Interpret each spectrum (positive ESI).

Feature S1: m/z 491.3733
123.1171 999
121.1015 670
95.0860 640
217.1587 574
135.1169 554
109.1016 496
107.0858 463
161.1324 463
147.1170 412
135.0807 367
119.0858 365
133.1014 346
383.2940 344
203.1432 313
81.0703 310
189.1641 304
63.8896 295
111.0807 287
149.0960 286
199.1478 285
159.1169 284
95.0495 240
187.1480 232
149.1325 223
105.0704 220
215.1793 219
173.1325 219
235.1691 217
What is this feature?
By mass alone: 135.0807 C9H11O+, 119.0858 C9H11+, 111.0807 C7H11O+, 109.1016 C8H13+, 107.0858 C8H11+, 105.0704 C8H9+, 95.0860 C7H11+, 95.0495 C6H7O+, 81.0703 C6H9+. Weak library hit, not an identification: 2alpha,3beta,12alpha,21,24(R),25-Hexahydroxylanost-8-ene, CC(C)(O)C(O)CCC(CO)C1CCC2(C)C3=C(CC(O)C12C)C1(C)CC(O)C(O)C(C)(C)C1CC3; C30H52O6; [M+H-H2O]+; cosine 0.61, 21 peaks. Retention time: 4.5 min.

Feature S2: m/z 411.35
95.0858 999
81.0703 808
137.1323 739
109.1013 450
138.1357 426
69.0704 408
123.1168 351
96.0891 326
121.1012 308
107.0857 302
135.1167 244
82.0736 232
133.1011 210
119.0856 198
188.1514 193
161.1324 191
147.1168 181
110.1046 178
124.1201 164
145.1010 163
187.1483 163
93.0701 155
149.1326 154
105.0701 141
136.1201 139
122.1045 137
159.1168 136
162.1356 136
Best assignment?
By mass alone: 137.1323 C10H17+, 119.0856 C9H11+, 109.1013 C8H13+, 107.0857 C8H11+, 105.0701 C8H9+, 95.0858 C7H11+, 93.0701 C7H9+, 81.0703 C6H9+, 69.0704 C5H9+. Retention time: 5.2 min.

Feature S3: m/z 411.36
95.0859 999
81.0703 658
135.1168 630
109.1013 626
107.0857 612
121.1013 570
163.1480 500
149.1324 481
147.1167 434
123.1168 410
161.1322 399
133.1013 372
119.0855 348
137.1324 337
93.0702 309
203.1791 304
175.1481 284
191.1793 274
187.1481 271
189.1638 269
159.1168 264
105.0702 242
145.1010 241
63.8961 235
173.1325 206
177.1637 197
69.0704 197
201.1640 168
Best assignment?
By mass alone: 163.1480 C12H19+, 137.1324 C10H17+, 119.0855 C9H11+, 109.1013 C8H13+, 107.0857 C8H11+, 105.0702 C8H9+, 95.0859 C7H11+, 93.0702 C7H9+, 81.0703 C6H9+, 69.0704 C5H9+. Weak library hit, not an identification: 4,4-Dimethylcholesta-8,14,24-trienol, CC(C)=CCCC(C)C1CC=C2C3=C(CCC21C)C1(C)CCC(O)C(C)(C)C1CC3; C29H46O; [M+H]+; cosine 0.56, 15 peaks. Retention time: 5.0 min.

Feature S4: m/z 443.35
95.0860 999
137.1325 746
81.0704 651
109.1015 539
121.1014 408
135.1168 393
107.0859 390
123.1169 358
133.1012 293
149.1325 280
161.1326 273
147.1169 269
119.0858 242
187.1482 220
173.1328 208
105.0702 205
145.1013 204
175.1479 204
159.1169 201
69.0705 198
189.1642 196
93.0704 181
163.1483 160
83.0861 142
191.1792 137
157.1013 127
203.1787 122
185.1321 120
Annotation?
By mass alone: 163.1483 C12H19+, 157.1013 C12H13+, 137.1325 C10H17+, 119.0858 C9H11+, 109.1015 C8H13+, 107.0859 C8H11+, 105.0702 C8H9+, 95.0860 C7H11+, 93.0704 C7H9+, 83.0861 C6H11+, 81.0704 C6H9+, 69.0705 C5H9+. Retention time: 4.5 min.

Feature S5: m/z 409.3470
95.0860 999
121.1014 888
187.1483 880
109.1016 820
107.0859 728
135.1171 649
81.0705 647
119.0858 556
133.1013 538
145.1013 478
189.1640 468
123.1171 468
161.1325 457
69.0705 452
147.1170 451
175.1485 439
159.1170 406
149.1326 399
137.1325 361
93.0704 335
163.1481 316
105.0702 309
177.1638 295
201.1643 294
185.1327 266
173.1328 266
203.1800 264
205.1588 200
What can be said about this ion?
By mass alone: 163.1481 C12H19+, 137.1325 C10H17+, 119.0858 C9H11+, 109.1016 C8H13+, 107.0859 C8H11+, 105.0702 C8H9+, 95.0860 C7H11+, 93.0704 C7H9+, 81.0705 C6H9+, 69.0705 C5H9+. Retention time: 4.6 min.

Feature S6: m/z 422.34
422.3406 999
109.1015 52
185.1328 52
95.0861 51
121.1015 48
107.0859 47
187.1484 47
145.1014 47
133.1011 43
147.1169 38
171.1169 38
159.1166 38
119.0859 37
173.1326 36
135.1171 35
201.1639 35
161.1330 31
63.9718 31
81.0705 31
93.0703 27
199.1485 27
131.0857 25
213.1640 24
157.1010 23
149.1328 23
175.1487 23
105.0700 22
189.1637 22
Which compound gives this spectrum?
By mass alone: 171.1169 C13H15+, 157.1010 C12H13+, 131.0857 C10H11+, 119.0859 C9H11+, 109.1015 C8H13+, 107.0859 C8H11+, 105.0700 C8H9+, 95.0861 C7H11+, 93.0703 C7H9+, 81.0705 C6H9+. Retention time: 4.1 min.

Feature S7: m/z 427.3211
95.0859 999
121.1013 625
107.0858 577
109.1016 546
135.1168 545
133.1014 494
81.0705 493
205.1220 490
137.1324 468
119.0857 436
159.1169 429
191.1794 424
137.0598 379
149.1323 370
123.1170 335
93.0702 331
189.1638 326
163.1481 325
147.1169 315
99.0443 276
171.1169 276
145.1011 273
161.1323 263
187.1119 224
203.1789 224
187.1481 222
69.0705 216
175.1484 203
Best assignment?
By mass alone: 171.1169 C13H15+, 163.1481 C12H19+, 137.1324 C10H17+, 119.0857 C9H11+, 109.1016 C8H13+, 107.0858 C8H11+, 99.0443 C5H7O2+, 95.0859 C7H11+, 93.0702 C7H9+, 81.0705 C6H9+, 69.0705 C5H9+. Retention time: 3.9 min.

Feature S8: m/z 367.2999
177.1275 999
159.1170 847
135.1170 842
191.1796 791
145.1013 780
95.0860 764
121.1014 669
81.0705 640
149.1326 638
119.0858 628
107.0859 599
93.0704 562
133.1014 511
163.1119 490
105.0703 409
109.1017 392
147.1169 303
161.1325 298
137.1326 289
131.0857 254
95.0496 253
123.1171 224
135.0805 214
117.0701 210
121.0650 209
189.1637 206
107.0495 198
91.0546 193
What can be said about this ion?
By mass alone: 137.1326 C10H17+, 131.0857 C10H11+, 121.0650 C8H9O+, 119.0858 C9H11+, 117.0701 C9H9+, 109.1017 C8H13+, 107.0859 C8H11+, 107.0495 C7H7O+, 105.0703 C8H9+, 95.0860 C7H11+, 95.0496 C6H7O+, 93.0704 C7H9+, 91.0546 C7H7+, 81.0705 C6H9+. Commonly read as 91.0546 (benzyl or tropylium), though other structures fit. Retention time: 5.1 min.

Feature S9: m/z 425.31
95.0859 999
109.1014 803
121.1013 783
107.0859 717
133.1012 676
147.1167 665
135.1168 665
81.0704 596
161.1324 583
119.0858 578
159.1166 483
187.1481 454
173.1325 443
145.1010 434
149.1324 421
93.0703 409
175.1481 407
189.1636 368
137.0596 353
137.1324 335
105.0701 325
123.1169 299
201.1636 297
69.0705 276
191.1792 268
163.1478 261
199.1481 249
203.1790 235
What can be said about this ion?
By mass alone: 163.1478 C12H19+, 137.1324 C10H17+, 119.0858 C9H11+, 109.1014 C8H13+, 107.0859 C8H11+, 105.0701 C8H9+, 95.0859 C7H11+, 93.0703 C7H9+, 81.0704 C6H9+, 69.0705 C5H9+. Retention time: 4.4 min.

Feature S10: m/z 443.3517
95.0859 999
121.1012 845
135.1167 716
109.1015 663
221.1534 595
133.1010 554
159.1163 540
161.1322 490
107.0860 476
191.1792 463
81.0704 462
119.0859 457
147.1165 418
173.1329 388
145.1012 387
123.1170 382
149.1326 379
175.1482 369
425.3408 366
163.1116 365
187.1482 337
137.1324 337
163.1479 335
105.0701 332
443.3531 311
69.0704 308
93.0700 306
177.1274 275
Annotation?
By mass alone: 163.1479 C12H19+, 137.1324 C10H17+, 119.0859 C9H11+, 109.1015 C8H13+, 107.0860 C8H11+, 105.0701 C8H9+, 95.0859 C7H11+, 93.0700 C7H9+, 81.0704 C6H9+, 69.0704 C5H9+. Retention time: 3.7 min.

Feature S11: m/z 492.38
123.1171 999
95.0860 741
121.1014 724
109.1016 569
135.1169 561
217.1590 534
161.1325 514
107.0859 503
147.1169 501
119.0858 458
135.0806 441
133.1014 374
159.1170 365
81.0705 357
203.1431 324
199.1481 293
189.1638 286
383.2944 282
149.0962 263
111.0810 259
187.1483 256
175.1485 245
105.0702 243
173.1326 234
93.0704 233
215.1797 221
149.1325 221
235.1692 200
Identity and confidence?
By mass alone: 135.0806 C9H11O+, 119.0858 C9H11+, 111.0810 C7H11O+, 109.1016 C8H13+, 107.0859 C8H11+, 105.0702 C8H9+, 95.0860 C7H11+, 93.0704 C7H9+, 81.0705 C6H9+. Retention time: 4.5 min.

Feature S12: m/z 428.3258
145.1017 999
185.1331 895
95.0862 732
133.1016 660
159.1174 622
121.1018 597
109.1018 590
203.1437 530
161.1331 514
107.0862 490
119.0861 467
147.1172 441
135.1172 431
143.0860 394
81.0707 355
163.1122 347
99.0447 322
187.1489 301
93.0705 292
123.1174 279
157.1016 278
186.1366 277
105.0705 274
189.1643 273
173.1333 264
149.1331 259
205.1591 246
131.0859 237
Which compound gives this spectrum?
Tentative composition C28H43O3+. The selected precursor is its M+1 isotope peak. Estimated probability 0.68. Retention time: 4.7 min.

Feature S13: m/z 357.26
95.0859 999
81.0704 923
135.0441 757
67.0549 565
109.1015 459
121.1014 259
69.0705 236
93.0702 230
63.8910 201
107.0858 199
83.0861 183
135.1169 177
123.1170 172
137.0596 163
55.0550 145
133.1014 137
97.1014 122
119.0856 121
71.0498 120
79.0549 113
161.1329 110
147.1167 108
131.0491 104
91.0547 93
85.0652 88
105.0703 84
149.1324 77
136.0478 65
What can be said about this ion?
By mass alone: 119.0856 C9H11+, 109.1015 C8H13+, 107.0858 C8H11+, 105.0703 C8H9+, 97.1014 C7H13+, 95.0859 C7H11+, 93.0702 C7H9+, 91.0547 C7H7+, 85.0652 C5H9O+, 83.0861 C6H11+, 81.0704 C6H9+, 79.0549 C6H7+, 71.0498 C4H7O+, 69.0705 C5H9+, 67.0549 C5H7+, 55.0550 C4H7+. Retention time: 4.0 min.

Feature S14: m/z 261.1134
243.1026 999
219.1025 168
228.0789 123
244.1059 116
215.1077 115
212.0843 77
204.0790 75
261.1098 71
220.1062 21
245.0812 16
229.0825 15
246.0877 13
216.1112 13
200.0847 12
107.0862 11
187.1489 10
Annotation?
Unknown. Retention time: 4.7 min.

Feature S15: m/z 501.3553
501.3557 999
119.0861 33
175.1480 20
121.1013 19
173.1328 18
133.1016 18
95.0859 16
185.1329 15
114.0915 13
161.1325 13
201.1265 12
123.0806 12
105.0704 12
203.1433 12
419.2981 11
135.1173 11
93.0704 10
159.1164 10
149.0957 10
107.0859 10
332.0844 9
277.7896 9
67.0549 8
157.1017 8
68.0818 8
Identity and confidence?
By mass alone: 157.1017 C12H13+, 123.0806 C8H11O+, 119.0861 C9H11+, 114.0915 C6H12NO+, 107.0859 C8H11+, 105.0704 C8H9+, 95.0859 C7H11+, 93.0704 C7H9+, 67.0549 C5H7+. Retention time: 3.8 min.

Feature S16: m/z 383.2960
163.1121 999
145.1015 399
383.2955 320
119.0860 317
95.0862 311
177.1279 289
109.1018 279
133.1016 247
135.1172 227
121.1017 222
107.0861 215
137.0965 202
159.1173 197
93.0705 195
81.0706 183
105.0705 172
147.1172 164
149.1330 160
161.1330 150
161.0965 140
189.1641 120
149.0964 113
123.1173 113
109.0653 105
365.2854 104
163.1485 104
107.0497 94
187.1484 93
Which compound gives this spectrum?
By mass alone: 163.1485 C12H19+, 163.1121 C11H15O+, 149.0964 C10H13O+, 137.0965 C9H13O+, 119.0860 C9H11+, 109.1018 C8H13+, 109.0653 C7H9O+, 107.0861 C8H11+, 107.0497 C7H7O+, 105.0705 C8H9+, 95.0862 C7H11+, 93.0705 C7H9+, 81.0706 C6H9+. Retention time: 4.8 min.

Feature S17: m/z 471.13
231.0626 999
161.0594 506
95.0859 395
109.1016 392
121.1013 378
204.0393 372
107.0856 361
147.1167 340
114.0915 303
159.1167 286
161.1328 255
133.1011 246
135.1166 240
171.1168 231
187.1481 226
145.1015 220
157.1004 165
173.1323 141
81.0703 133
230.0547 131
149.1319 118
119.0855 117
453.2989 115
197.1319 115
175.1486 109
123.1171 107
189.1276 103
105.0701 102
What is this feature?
By mass alone: 171.1168 C13H15+, 119.0855 C9H11+, 114.0915 C6H12NO+, 109.1016 C8H13+, 107.0856 C8H11+, 105.0701 C8H9+, 95.0859 C7H11+, 81.0703 C6H9+. Retention time: 3.5 min.

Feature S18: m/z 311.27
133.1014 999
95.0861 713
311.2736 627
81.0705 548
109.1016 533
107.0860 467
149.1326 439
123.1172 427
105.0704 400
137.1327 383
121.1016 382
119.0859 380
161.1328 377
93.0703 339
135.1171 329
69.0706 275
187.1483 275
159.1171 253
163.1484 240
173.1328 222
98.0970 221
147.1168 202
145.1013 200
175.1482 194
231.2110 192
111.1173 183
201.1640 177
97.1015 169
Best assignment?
By mass alone: 163.1484 C12H19+, 137.1327 C10H17+, 119.0859 C9H11+, 111.1173 C8H15+, 109.1016 C8H13+, 107.0860 C8H11+, 105.0704 C8H9+, 98.0970 C6H12N+, 97.1015 C7H13+, 95.0861 C7H11+, 93.0703 C7H9+, 81.0705 C6H9+, 69.0706 C5H9+. Retention time: 4.7 min.

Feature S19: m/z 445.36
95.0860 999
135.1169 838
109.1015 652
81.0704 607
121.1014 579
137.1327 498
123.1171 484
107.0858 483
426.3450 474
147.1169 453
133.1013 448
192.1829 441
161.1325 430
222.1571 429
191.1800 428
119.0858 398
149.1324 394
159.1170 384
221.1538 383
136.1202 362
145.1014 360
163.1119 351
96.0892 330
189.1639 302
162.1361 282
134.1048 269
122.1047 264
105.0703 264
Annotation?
By mass alone: 137.1327 C10H17+, 119.0858 C9H11+, 109.1015 C8H13+, 107.0858 C8H11+, 105.0703 C8H9+, 95.0860 C7H11+, 81.0704 C6H9+. Retention time: 4.4 min.

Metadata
Organism: Euphorbiaceae
MS platform: Q-Exactive Plus
Preparation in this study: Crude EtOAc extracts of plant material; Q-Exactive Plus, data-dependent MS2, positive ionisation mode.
Extract: ethyl acetate
Method: Q-Exactive Plus, ddMS2, positive mode
Setting: New Caledonia
Material: plant crude extract
Dataset: New Caledonian Euphorbiaceae part1
